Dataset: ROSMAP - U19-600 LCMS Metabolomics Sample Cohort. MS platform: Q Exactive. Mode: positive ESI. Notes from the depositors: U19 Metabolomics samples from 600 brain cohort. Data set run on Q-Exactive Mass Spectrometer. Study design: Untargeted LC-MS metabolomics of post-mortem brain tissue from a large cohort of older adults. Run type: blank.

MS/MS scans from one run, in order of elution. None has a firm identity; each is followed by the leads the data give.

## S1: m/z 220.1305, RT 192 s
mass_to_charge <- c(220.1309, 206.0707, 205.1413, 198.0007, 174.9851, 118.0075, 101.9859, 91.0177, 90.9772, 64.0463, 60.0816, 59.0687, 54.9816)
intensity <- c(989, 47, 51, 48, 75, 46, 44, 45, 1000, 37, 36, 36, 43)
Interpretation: Ion formula probably C11H19NNaO2+. This ion alone may not settle the call. Some main peaks are unassigned, so the spectrum may be mixed.

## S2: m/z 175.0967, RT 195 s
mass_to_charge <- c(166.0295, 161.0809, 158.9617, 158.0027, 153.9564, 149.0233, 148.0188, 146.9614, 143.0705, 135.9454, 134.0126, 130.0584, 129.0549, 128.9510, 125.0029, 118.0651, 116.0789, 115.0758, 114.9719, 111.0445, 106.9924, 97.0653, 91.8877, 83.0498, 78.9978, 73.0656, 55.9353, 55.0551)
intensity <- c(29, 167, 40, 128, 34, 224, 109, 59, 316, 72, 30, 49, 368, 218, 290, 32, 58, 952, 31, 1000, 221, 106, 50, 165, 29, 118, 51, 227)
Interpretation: [M+H]+ of C8H14O4, probably Dimethyl adipate, COC(=O)CCCCC(=O)OC. Estimated probability 0.76.
Structure candidates for C8H14O4 [M+H]+, most likely first: Dimethyl adipate, COC(=O)CCCCC(=O)OC 76% | something else 24%
Peak assignments: 55.0551 C4H7+ | 73.0656 C4H9O+ | 83.0498 C5H7O+ | 97.0653 C6H9O+ | 111.0445 C6H7O2+ | 115.0758 C6H11O2+ (*CCCCC(=O)OC) | 129.0549 C6H9O3+ | 143.0705 C7H11O3+ | 161.0809 C7H13O4+

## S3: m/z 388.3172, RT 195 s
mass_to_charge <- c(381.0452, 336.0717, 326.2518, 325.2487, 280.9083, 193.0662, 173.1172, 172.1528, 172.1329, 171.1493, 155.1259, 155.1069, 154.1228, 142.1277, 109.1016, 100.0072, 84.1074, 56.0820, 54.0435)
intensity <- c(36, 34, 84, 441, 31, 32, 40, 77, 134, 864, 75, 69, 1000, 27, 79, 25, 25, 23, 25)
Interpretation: Candidate ion formulas, none certain: C20H42N3O4+ (score 0.16, explains 52%). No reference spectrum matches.

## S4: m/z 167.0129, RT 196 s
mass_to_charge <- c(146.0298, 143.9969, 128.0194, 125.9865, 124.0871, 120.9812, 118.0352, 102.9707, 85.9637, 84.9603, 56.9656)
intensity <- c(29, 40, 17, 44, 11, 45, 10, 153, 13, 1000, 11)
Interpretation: Reads as inorganic or metal-containing ion. Estimated probability 0.80.

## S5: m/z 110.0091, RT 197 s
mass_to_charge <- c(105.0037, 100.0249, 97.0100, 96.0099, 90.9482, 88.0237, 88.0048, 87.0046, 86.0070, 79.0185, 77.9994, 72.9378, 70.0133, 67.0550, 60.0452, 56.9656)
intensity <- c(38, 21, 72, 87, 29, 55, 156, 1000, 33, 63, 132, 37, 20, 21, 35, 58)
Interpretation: Probably not a sample metabolite as such: magnesium adduct ion, MgC3H4NO2+. Estimated probability 0.94.

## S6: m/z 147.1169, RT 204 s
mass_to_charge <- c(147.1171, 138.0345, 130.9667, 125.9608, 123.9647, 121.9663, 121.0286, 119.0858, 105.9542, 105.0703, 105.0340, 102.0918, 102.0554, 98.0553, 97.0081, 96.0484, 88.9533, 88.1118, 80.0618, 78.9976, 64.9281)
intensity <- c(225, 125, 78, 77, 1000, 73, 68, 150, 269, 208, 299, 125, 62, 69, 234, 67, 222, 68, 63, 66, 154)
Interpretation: Ion formula probably C11H15+. May be an in-source fragment. Some main peaks are unassigned, so the spectrum may be mixed.

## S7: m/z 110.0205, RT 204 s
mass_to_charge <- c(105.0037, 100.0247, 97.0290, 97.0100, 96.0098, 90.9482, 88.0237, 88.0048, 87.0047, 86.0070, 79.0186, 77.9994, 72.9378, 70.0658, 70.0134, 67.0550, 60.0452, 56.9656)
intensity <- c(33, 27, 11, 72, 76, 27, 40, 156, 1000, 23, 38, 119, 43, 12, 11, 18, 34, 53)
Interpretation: Probably not a sample metabolite as such: magnesium adduct ion, MgC2H4N3O+. This scan alone may not settle the call. Estimated probability 0.89.

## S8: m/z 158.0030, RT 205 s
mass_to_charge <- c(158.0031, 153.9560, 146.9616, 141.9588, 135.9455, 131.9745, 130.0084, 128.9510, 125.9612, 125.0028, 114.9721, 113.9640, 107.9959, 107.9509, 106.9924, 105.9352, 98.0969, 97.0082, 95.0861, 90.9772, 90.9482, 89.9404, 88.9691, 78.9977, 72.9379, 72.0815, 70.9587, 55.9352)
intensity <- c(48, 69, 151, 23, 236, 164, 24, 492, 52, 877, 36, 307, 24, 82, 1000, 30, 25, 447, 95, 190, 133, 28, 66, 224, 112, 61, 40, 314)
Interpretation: No formula scored well. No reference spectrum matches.

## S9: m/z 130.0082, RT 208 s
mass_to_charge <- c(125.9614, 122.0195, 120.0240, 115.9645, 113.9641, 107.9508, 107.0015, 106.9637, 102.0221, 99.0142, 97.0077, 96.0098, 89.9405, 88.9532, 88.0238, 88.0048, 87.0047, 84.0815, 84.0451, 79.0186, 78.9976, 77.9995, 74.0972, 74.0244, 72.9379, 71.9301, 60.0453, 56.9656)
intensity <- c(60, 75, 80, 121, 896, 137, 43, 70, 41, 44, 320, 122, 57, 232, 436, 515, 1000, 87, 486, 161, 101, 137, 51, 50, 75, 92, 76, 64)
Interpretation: No formula scored well. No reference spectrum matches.

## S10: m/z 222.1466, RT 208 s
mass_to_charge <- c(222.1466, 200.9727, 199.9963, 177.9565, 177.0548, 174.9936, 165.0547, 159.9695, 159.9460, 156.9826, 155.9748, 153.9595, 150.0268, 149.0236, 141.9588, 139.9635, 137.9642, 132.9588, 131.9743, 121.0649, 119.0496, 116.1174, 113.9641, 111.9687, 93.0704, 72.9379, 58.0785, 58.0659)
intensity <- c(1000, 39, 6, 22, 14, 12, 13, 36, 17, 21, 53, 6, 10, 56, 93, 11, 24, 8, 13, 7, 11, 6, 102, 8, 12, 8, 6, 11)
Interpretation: Composition C11H21NNaO2+; not identified further. This ion alone may not settle the call.

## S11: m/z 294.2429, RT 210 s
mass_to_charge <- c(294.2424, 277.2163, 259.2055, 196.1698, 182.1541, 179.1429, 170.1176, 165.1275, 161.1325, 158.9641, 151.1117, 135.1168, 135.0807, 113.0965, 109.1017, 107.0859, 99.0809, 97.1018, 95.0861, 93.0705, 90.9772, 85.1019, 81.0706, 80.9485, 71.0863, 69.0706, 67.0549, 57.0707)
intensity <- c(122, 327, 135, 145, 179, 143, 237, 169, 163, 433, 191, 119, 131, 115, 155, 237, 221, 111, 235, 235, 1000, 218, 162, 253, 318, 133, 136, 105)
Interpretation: Ion formula probably C18H32NO2+. Estimated probability 0.78.
Peak assignments: 57.0707 C4H9+ | 67.0549 C5H7+ | 69.0706 C5H9+ | 71.0863 C5H11+ | 81.0706 C6H9+ | 85.1019 C6H13+ | 93.0705 C7H9+ | 95.0861 C7H11+ | 97.1018 C7H13+ | 99.0809 C6H11O+ | 107.0859 C8H11+ | 109.1017 C8H13+ | 113.0965 C7H13O+ | 135.0807 C9H11O+ | 135.1168 C10H15+ | 151.1117 C10H15O+ | 161.1325 C12H17+ | 165.1275 C11H17O+ | 170.1176 C9H16NO2+ | 179.1429 C12H19O+ | 182.1541 C11H20NO+ | 196.1698 C12H22NO+ | 277.2163 C18H29O2+ | 294.2424 C18H32NO2+ precursor

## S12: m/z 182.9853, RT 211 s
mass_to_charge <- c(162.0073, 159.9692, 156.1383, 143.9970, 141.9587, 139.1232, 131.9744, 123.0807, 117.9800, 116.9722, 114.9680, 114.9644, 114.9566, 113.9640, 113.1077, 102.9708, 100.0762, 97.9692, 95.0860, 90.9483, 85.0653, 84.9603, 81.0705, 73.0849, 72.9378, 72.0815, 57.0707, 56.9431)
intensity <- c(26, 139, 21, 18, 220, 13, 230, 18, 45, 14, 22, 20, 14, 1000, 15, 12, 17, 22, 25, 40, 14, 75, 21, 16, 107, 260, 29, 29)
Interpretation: Probably not a sample metabolite as such: iron adduct ion, FeC5H7N2O2+. Estimated probability 0.82.

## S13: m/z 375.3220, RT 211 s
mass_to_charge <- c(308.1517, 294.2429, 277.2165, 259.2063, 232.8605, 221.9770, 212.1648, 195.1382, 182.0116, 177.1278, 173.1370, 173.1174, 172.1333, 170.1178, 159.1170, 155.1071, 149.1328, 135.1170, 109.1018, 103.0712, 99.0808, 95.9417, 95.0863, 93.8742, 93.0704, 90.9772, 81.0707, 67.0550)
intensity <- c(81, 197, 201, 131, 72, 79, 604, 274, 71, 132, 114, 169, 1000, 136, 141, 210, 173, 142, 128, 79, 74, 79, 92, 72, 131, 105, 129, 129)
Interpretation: Candidate ion formulas, none certain: C20H43N2O4+ (score 0.46, explains 74%). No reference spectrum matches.

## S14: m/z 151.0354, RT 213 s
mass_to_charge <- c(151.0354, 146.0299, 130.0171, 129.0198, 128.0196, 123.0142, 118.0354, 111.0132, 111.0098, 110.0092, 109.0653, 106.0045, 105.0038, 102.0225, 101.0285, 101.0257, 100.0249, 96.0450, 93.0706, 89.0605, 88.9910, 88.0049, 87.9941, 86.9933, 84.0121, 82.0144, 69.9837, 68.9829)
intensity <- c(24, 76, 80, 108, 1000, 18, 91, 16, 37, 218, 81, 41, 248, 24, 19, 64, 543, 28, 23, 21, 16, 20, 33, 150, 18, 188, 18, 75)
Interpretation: Probably not a sample metabolite as such: magnesium adduct ion, MgC5H7N2O2+. Estimated probability 0.79.

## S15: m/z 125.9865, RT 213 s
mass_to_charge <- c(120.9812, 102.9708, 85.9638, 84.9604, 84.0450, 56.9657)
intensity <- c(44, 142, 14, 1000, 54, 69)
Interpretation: Probably not a sample metabolite as such: calcium adduct ion, CaC3H4NO2+. Estimated probability 0.65.

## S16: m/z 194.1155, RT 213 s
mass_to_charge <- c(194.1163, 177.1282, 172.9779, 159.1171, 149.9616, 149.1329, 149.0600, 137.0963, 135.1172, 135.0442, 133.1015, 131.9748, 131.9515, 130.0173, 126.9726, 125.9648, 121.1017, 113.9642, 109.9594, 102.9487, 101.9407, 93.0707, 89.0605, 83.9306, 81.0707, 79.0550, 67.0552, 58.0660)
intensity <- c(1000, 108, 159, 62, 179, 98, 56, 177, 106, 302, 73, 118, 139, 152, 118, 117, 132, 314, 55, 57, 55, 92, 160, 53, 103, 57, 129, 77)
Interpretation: Reads as inorganic or metal-containing ion. This scan alone may not settle the call. Estimated probability 0.78.

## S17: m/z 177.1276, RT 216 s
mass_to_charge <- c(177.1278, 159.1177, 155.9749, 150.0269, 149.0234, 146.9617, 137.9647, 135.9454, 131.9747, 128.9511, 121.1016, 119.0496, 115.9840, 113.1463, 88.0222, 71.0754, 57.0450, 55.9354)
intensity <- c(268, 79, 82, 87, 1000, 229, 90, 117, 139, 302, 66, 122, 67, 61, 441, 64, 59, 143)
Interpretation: Composition C12H17O+; not identified further. This ion alone may not settle the call. Some main peaks are unassigned, so the spectrum may be mixed.

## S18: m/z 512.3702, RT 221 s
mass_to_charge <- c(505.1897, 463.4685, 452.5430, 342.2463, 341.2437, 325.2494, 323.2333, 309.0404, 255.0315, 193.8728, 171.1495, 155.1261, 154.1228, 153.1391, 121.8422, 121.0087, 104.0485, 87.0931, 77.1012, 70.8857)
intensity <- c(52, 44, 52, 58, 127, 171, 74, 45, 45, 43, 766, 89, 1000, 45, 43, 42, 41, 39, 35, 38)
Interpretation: Candidate ion formulas, none certain: C27H50N3O6+ (score 0.19, explains 51%). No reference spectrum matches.

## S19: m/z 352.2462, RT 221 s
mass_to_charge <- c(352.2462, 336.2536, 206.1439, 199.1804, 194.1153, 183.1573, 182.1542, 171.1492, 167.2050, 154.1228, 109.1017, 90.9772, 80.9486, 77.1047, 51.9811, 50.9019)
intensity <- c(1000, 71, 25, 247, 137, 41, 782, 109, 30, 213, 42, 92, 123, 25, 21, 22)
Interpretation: Ion formula probably C18H35NNaO4+. This ion alone may not settle the call. Estimated probability 0.55.
Peak assignments: 109.1017 C8H13+ | 154.1228 C9H16NO+ | 182.1542 C11H20NO+ | 194.1153 C9H17NNaO2+ | 352.2462 C18H35NNaO4+ precursor
